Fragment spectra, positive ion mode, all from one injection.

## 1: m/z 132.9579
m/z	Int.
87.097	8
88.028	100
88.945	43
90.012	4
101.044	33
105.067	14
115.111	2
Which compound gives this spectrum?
Likely inorganic or metal-containing ion. A better scan would help confirm this. Elutes at 589 s.

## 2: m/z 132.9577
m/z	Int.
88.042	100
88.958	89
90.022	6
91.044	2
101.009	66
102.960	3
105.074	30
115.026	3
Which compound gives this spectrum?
Likely inorganic or metal-containing ion. A better scan would help confirm this. Elutes at 594 s.

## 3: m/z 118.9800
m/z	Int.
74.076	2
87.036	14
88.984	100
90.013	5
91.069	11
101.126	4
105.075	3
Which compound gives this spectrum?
Likely inorganic or metal-containing ion. A better scan would help confirm this. Elutes at 592 s.

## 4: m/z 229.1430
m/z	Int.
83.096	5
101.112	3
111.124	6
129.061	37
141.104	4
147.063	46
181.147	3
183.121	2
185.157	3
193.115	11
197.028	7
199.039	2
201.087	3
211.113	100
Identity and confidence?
The ion is C12H21O4+. A better scan would help confirm this. Much of the strong signal is not assigned to this ion. Elutes at 589 s.

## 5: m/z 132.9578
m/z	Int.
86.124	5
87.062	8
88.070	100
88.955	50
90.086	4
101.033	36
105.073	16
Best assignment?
Likely inorganic or metal-containing ion. A better scan would help confirm this. Elutes at 590 s.

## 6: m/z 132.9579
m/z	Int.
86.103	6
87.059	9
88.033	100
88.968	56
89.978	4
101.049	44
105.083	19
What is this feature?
Likely inorganic or metal-containing ion. A better scan would help confirm this. Elutes at 591 s.

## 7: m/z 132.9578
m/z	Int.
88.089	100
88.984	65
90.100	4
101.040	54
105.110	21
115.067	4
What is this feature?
Likely inorganic or metal-containing ion. A better scan would help confirm this. Elutes at 592 s.

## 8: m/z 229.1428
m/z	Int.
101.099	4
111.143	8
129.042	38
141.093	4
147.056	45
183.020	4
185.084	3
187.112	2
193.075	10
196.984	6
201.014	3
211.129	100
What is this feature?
Best ion formula, uncertain: C12H21O4+. A better scan would help confirm this. Elutes at 592 s.

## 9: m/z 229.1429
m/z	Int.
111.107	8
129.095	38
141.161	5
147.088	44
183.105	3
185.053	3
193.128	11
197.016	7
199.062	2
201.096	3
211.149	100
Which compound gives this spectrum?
Best ion formula, uncertain: C12H21O4+. A better scan would help confirm this. Much of the strong signal is not assigned to this ion. Elutes at 590 s.

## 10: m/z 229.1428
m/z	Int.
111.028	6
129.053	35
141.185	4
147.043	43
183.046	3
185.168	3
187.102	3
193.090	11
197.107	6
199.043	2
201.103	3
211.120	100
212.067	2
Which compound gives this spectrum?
Best ion formula, uncertain: C12H21O4+. A better scan would help confirm this. Much of the strong signal is not assigned to this ion. Elutes at 596 s.

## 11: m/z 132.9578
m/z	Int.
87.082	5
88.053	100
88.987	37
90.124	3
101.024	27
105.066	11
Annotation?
Likely inorganic or metal-containing ion. A better scan would help confirm this. Elutes at 588 s.

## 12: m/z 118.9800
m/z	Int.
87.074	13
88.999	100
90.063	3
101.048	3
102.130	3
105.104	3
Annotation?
Likely inorganic or metal-containing ion. A better scan would help confirm this. Elutes at 593 s.

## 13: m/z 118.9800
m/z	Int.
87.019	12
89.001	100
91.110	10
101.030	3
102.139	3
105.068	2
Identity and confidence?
Likely inorganic or metal-containing ion. A better scan would help confirm this. Elutes at 590 s.

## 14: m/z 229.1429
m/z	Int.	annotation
101.076	2
111.087	7
129.041	35
141.129	5
147.040	45
183.032	3
185.023	2
193.202	13
197.004	6
199.000	2
201.152	3
211.132	100	C12H19O3+
Which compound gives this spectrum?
Ion C12H21O4+, likely [M+H]+ of C12H20O4; structure open. A better scan would help confirm this. Elutes at 593 s.

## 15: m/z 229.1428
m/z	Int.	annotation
101.121	3
111.141	7
129.085	37
141.183	4
147.085	43
181.139	2
183.111	3
185.130	3
193.115	11
197.136	7
201.149	4	C11H21O3+
211.133	100	C12H19O3+
Which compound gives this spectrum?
Ion C12H21O4+, likely [M+H]+ of C12H20O4; structure open. Elutes at 587 s.

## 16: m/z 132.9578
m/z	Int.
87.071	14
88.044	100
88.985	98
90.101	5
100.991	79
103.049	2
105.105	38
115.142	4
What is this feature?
Likely inorganic or metal-containing ion. A better scan would help confirm this. Elutes at 595 s.

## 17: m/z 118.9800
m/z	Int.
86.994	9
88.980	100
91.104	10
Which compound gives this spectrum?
Likely inorganic or metal-containing ion. A better scan would help confirm this. Elutes at 589 s.

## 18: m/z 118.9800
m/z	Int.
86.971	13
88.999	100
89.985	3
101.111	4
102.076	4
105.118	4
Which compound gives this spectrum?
Likely inorganic or metal-containing ion. A better scan would help confirm this. Elutes at 596 s.

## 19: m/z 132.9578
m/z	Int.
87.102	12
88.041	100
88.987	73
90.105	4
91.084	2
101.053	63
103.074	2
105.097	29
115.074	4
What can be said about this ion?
Likely inorganic or metal-containing ion. A better scan would help confirm this. Elutes at 593 s.

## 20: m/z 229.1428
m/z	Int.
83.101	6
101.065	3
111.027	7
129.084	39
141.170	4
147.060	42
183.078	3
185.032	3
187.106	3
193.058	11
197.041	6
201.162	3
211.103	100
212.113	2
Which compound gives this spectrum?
Best ion formula, uncertain: C12H21O4+. A better scan would help confirm this. Much of the strong signal is not assigned to this ion. Elutes at 594 s.

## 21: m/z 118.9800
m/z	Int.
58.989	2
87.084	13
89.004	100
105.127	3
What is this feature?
Likely inorganic or metal-containing ion. A better scan would help confirm this. Elutes at 591 s.

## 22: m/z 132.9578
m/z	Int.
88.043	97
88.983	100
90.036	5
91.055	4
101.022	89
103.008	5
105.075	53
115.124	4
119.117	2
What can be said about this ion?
Likely inorganic or metal-containing ion. A better scan would help confirm this. Elutes at 596 s.

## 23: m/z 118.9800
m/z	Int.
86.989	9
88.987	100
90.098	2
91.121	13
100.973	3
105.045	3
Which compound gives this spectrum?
Likely inorganic or metal-containing ion. A better scan would help confirm this. Elutes at 588 s.

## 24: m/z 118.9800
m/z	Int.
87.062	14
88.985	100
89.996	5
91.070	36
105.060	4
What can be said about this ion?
Likely inorganic or metal-containing ion. A better scan would help confirm this. Elutes at 595 s.

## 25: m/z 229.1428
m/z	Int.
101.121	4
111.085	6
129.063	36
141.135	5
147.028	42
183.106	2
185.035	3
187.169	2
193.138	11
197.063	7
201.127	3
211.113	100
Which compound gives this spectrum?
Best ion formula, uncertain: C12H21O4+. A better scan would help confirm this. Much of the strong signal is not assigned to this ion. Elutes at 597 s.

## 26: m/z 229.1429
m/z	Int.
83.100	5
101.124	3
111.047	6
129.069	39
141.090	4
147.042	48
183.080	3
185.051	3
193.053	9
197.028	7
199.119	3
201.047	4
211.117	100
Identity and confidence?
Best ion formula, uncertain: C12H21O4+. A better scan would help confirm this. Much of the strong signal is not assigned to this ion. Elutes at 591 s.

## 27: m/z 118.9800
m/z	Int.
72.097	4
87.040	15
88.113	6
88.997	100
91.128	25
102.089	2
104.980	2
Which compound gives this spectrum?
Likely inorganic or metal-containing ion. A better scan would help confirm this. Elutes at 597 s.

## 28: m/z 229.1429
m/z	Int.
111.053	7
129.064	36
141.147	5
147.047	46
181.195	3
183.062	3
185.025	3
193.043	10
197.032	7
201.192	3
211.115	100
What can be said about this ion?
Best ion formula, uncertain: C12H21O4+. A better scan would help confirm this. Much of the strong signal is not assigned to this ion. Elutes at 588 s.

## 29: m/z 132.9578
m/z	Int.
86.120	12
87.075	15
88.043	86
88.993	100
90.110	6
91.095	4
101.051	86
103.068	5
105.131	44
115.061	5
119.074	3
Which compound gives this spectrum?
Likely inorganic or metal-containing ion. A better scan would help confirm this. Elutes at 597 s.

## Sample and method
Organism or sample type: Homo sapiens
Instrument: LTQ Orbitrap Velos (Thermo Scientific)
Preparation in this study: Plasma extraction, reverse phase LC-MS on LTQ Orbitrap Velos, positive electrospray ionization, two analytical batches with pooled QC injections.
Run details: material: maternal plasma
Study: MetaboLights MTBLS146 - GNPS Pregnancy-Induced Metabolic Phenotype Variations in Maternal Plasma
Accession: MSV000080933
